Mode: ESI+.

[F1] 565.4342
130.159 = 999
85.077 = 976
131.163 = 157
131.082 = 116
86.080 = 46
By mass alone: 130.159 C8H20N+, 85.077 C4H9N2+. It comes off at 9.7 min.

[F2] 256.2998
256.299 = 999 "C17H38N+ (precursor)"
144.175 = 142 "C9H22N+ (loss of C8H16)"
145.178 = 13
175.097 = 11
110.072 = 10
149.082 = 9
214.109 = 9
215.108 = 8
186.221 = 7 "C12H28N+ (loss of C5H10)"
136.089 = 7
176.093 = 6
216.126 = 6
173.082 = 6
122.073 = 5
Ion formula probably C17H38N+. This scan alone may not settle the call. Confidence 0.87. It comes off at 9.8 min.

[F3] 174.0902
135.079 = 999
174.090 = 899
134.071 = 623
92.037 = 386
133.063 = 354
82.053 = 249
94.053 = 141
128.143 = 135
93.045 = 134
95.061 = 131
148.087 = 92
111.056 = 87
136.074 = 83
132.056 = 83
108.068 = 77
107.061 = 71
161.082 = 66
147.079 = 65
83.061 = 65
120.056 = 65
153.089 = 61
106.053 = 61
No confident match or formula. It comes off at 9.8 min.

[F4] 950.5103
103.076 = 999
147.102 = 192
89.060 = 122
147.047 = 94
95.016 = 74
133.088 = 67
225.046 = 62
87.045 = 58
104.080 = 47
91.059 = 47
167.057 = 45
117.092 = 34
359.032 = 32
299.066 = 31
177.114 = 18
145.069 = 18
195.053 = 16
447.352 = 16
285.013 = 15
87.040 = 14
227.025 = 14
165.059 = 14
By mass alone: 89.060 C4H9O2+, 87.045 C4H7O2+. It comes off at 9.9 min.

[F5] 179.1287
137.082 = 999 "C6H9N4+ (loss of C3H6)"
179.128 = 364 "C9H15N4+ (precursor)"
95.061 = 290 "C5H7N2+ (loss of C4H8N2)"
138.102 = 286 "C7H12N3+ (loss of C2H3N)"
136.087 = 243 "C7H10N3+ (loss of C2H5N)"
110.072 = 217 "C5H8N3+ (loss of C4H7N)"
112.087 = 176 "C5H10N3+ (loss of C4H5N)"
97.076 = 170 "C5H9N2+ (loss of C4H6N2)"
139.098 = 165 "C6H11N4+ (loss of C3H4)"
122.071 = 125 "C6H8N3+ (loss of C3H7N)"
162.102 = 123 "C9H12N3+ (loss of NH3)"
116.972 = 105
111.092 = 101 "C6H11N2+ (loss of C3H4N2)"
96.056 = 91 "C4H6N3+ (loss of C5H9N)"
109.076 = 90 "C6H9N2+ (loss of C3H6N2)"
137.106 = 83
121.076 = 83 "C7H9N2+ (loss of C2H6N2)"
120.056 = 73 "C6H6N3+ (loss of C3H9N)"
138.087 = 68
161.082 = 67
163.097 = 67 "C8H11N4+ (loss of CH4)"
123.092 = 66 "C7H11N2+ (loss of C2H4N2)"
Composition C9H15N4+; not identified further. This scan alone may not settle the call. Confidence 0.91. It comes off at 10.0 min.

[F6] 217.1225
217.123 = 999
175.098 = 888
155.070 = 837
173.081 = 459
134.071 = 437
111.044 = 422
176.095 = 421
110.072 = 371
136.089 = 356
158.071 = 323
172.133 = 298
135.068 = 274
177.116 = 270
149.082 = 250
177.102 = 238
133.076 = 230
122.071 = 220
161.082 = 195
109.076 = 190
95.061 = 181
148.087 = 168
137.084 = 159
By mass alone: 95.061 C5H7N2+. It comes off at 10.0 min.

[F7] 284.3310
284.330 = 999 "C19H42N+ (precursor)"
186.221 = 237 "C12H28N+ (loss of C7H14)"
187.225 = 35
233.903 = 34
261.895 = 33
99.081 = 32
243.139 = 26
202.112 = 26
110.073 = 26
97.077 = 19
238.882 = 18
161.084 = 18
122.073 = 18
175.100 = 18
116.973 = 17
151.099 = 14
102.129 = 13 "C6H16N+ (loss of C13H26)"
109.077 = 10
204.125 = 9
216.127 = 9
112.088 = 9
172.208 = 9
Ion formula probably C19H42N+. This scan alone may not settle the call. Confidence 0.80. It comes off at 10.0 min.

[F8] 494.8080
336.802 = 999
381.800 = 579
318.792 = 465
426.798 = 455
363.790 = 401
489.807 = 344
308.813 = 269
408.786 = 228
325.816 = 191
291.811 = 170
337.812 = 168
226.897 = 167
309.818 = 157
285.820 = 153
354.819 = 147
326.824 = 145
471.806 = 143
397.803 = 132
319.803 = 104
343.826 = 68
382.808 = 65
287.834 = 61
Reads as inorganic or metal-containing ion. Confidence 0.80. It comes off at 10.1 min.

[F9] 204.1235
204.124 = 999 "C10H14N5+ (precursor)"
163.098 = 820 "C8H11N4+ (loss of C2H3N)"
122.071 = 540 "C6H8N3+ (loss of C4H6N2)"
113.964 = 416
164.095 = 372 "C7H10N5+ (loss of C3H4)"
136.087 = 345 "C7H10N3+ (loss of C3H4N2)"
162.105 = 309 "C9H12N3+ (loss of CH2N2)"
95.061 = 275 "C5H7N2+ (loss of C5H7N3)"
161.082 = 266 "C8H9N4+ (loss of C2H5N)"
187.098 = 266 "C10H11N4+ (loss of NH3)"
124.087 = 263 "C6H10N3+ (loss of C4H4N2)"
97.076 = 237 "C5H9N2+ (loss of C5H5N3)"
110.072 = 237 "C5H8N3+ (loss of C5H6N2)"
137.082 = 235 "C6H9N4+ (loss of C4H5N)"
131.974 = 234
109.076 = 218 "C6H9N2+ (loss of C4H5N3)"
81.045 = 215 "C4H5N2+ (loss of C6H9N3)"
148.089 = 215 "C8H10N3+ (loss of C2H4N2)"
189.113 = 206
164.107 = 205
177.116 = 198
83.062 = 186 "C4H7N2+ (loss of C6H7N3)"
Ion formula probably C10H14N5+. This scan alone may not settle the call. Confidence 0.87. It comes off at 10.1 min.

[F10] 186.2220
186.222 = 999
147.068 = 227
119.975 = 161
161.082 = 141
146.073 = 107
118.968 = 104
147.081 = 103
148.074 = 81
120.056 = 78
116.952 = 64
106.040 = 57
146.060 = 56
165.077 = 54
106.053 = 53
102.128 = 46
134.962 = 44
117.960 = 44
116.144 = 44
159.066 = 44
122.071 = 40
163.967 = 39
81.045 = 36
Ion formula probably C12H28N+. Possibly formed in the source. It comes off at 10.1 min.

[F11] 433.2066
155.070 = 999 "C8H11O3+"
433.206 = 340 "C20H33O10+ (precursor)"
173.081 = 219 "C8H13O4+"
111.044 = 161 "C6H7O2+"
217.107 = 141 "C10H17O5+"
156.074 = 109
389.180 = 80 "C18H29O9+ (loss of C2H4O)"
83.050 = 73 "C5H7O+"
129.055 = 47 "C6H9O3+"
127.075 = 46 "C7H11O2+"
174.084 = 24
98.985 = 23
113.060 = 22
345.153 = 22
218.111 = 21
101.060 = 20
261.133 = 19
390.183 = 19
199.096 = 18
83.086 = 15
137.060 = 13
89.024 = 10
Tentatively 1,4,7,14,17,20-hexaoxacyclohexacosane-8,13,21,26-tetrone, O=C1CCCCC(=O)OCCOCCOC(=O)CCCCC(=O)OCCOCCO1 (C20H32O10, [M+H]+). Confidence 0.67. It comes off at 10.2 min.
Chance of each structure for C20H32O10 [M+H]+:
- 1,4,7,14,17,20-hexaoxacyclohexacosane-8,13,21,26-tetrone, O=C1CCCCC(=O)OCCOCCOC(=O)CCCCC(=O)OCCOCCO1 0.67
- none of these 0.33

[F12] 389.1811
149.023 = 999 "C8H5O3+"
155.070 = 819 "C8H11O3+"
389.180 = 345 "C18H29O9+ (precursor)"
173.081 = 320 "C8H13O4+"
345.139 = 179
111.045 = 157 "C6H7O2+"
217.107 = 127 "C10H17O5+ (loss of C8H12O4)"
167.036 = 102
156.076 = 67
83.051 = 59 "C5H7O+"
127.077 = 56 "C7H11O2+"
129.056 = 49 "C6H9O3+"
261.136 = 44 "C12H21O6+ (loss of C6H8O3)"
101.061 = 40
130.160 = 26
83.087 = 25
331.121 = 20
218.114 = 20
174.087 = 19
151.100 = 17
112.089 = 17
85.077 = 16
Tentatively 1,4,7,14,17-pentaoxacyclotricosane-8,13,18,23-tetrone, O=C1CCCCC(=O)OCCOC(=O)CCCCC(=O)OCCOCCO1 (C18H28O9, [M+H]+). Confidence 0.63. It comes off at 10.2 min.
Chance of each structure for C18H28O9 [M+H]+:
- 1,4,7,14,17-pentaoxacyclotricosane-8,13,18,23-tetrone, O=C1CCCCC(=O)OCCOC(=O)CCCCC(=O)OCCOCCO1 0.63
- none of these 0.37

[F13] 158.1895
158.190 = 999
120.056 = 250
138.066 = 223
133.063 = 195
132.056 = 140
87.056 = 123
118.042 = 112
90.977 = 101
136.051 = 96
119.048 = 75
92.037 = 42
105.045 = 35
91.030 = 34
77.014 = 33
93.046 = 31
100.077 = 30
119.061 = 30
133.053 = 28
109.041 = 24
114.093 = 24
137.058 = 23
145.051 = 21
Unknown. It comes off at 10.2 min.

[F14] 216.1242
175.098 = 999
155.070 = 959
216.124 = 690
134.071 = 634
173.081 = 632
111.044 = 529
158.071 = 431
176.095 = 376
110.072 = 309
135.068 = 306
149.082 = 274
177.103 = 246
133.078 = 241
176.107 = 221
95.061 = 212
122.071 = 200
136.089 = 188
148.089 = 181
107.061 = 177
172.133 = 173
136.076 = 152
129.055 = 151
By mass alone: 95.061 C5H7N2+. It comes off at 10.2 min.

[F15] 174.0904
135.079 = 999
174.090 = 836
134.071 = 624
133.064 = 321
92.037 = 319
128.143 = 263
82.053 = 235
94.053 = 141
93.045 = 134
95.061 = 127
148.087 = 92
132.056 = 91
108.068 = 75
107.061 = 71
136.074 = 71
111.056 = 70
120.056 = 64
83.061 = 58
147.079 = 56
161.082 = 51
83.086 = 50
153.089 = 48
By mass alone: 83.086 C6H11+. It comes off at 10.2 min.

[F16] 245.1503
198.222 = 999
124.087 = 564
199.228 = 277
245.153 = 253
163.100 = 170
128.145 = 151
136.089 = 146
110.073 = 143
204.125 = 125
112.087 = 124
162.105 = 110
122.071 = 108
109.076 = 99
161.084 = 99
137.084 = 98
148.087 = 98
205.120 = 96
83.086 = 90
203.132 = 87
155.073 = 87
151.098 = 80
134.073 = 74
Ion formula probably C12H17N6+. Another ion of the same compound would help confirm this. It comes off at 10.2 min.

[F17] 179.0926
137.082 = 999 "C6H9N4+ (loss of C2H2O)"
95.061 = 282 "C5H7N2+ (loss of C3H4N2O)"
138.102 = 219
136.087 = 201 "C7H10N3+ (loss of HNCO)"
179.093 = 180 "C8H11N4O+ (precursor)"
110.072 = 177 "C5H8N3+ (loss of C3H3NO)"
97.076 = 148 "C5H9N2+ (loss of C3H2N2O)"
112.087 = 141 "C5H10N3+ (loss of C3HNO)"
139.098 = 127
122.071 = 115 "C6H8N3+ (loss of C2H3NO)"
162.102 = 105
116.972 = 87
96.056 = 75 "C4H6N3+ (loss of C4H5NO)"
120.056 = 75 "C6H6N3+ (loss of C2H5NO)"
111.092 = 72 "C6H11N2+ (loss of C2N2O)"
109.076 = 72 "C6H9N2+ (loss of C2H2N2O)"
163.097 = 70
137.106 = 67
81.045 = 64 "C4H5N2+ (loss of C4H6N2O)"
83.061 = 62 "C4H7N2+ (loss of C4H4N2O)"
161.082 = 62 "C8H9N4+ (loss of H2O)"
138.086 = 62
Ion C8H11N4O+, likely [M+H]+ of C8H10N4O; structure open. Confidence 0.85. It comes off at 10.3 min.

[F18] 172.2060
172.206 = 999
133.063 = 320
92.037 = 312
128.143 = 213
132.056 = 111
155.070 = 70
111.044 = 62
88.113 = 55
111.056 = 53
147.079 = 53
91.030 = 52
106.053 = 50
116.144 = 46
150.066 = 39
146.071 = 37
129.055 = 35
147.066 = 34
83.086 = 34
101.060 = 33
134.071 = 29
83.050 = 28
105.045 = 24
Ion formula probably C11H26N+. The call may need more than this one scan. It comes off at 10.3 min.

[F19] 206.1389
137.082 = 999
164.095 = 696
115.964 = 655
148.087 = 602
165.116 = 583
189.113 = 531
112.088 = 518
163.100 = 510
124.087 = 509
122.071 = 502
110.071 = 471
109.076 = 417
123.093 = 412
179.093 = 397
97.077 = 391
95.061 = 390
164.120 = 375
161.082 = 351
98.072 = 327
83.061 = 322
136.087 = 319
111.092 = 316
Mass differences fit NH3 to 189.113, C2H7N to 161.082. By mass alone: 123.093 C7H11N2+, 97.077 C5H9N2+, 95.061 C5H7N2+, 83.061 C4H7N2+. It comes off at 10.3 min.

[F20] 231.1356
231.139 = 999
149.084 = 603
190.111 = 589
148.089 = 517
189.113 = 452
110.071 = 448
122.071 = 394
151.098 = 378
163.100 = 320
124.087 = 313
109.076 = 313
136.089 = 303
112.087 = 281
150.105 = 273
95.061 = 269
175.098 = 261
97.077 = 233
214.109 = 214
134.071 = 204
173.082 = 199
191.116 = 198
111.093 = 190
Mass differences fit NH3 to 214.109. By mass alone: 111.093 C6H11N2+, 97.077 C5H9N2+, 95.061 C5H7N2+. It comes off at 10.3 min.

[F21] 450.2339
155.070 = 999 "C8H11O3+"
433.206 = 899 "C20H33O10+ (loss of NH3)"
434.209 = 250
173.081 = 216 "C8H13O4+"
217.107 = 187 "C10H17O5+"
111.044 = 125 "C6H7O2+"
156.074 = 105
389.180 = 99 "C18H29O9+ (loss of C2H7NO)"
83.051 = 43 "C5H7O+"
433.149 = 39
127.077 = 34
129.056 = 21
334.810 = 21
261.135 = 20
174.086 = 19
390.188 = 16
218.113 = 16
315.195 = 16
90.978 = 15
137.061 = 15
435.216 = 14
410.441 = 14
[M+NH4]+ of C20H32O10, probably 1,4,7,14,17,20-hexaoxacyclohexacosane-8,13,21,26-tetrone, O=C1CCCCC(=O)OCCOCCOC(=O)CCCCC(=O)OCCOCCO1. Class: Carboxylic acids and derivatives. Confidence 0.74. It comes off at 10.4 min.
Chance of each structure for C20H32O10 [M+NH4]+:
- 1,4,7,14,17,20-hexaoxacyclohexacosane-8,13,21,26-tetrone, O=C1CCCCC(=O)OCCOCCOC(=O)CCCCC(=O)OCCOCCO1 0.74
- none of these 0.26

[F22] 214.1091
173.082 = 999 "C9H9N4+ (loss of C2H3N)"
174.092 = 627
214.109 = 565 "C11H12N5+ (precursor)"
116.144 = 352
132.056 = 342 "C7H6N3+ (loss of C4H6N2)"
134.071 = 296 "C7H8N3+ (loss of C4H4N2)"
99.081 = 282
174.079 = 239 "C8H8N5+ (loss of C3H4)"
188.096 = 222 "C9H10N5+ (loss of C2H2)"
175.100 = 216 "C9H11N4+ (loss of C2HN)"
122.071 = 204 "C6H8N3+ (loss of C5H4N2)"
147.068 = 189 "C7H7N4+ (loss of C4H5N)"
133.065 = 179
187.097 = 176 "C10H11N4+ (loss of HCN)"
146.071 = 168 "C8H8N3+ (loss of C3H4N2)"
161.082 = 146 "C8H9N4+ (loss of C3H3N)"
107.061 = 145 "C6H7N2+ (loss of C5H5N3)"
136.089 = 125 "C7H10N3+ (loss of C4H2N2)"
120.056 = 123 "C6H6N3+ (loss of C5H6N2)"
175.087 = 118
81.045 = 111 "C4H5N2+ (loss of C7H7N3)"
135.068 = 110 "C6H7N4+ (loss of C5H5N)"
Ion formula probably C11H12N5+. This scan alone may not settle the call. Confidence 0.87. It comes off at 10.4 min.

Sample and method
Mass spectrometer: Q Exactive
Study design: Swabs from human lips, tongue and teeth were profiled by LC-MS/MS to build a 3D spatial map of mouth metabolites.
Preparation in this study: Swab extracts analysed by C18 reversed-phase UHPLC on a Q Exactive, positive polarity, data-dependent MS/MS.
Method: C18 RP-UHPLC, Q Exactive, positive mode
Run type: standard
Dataset: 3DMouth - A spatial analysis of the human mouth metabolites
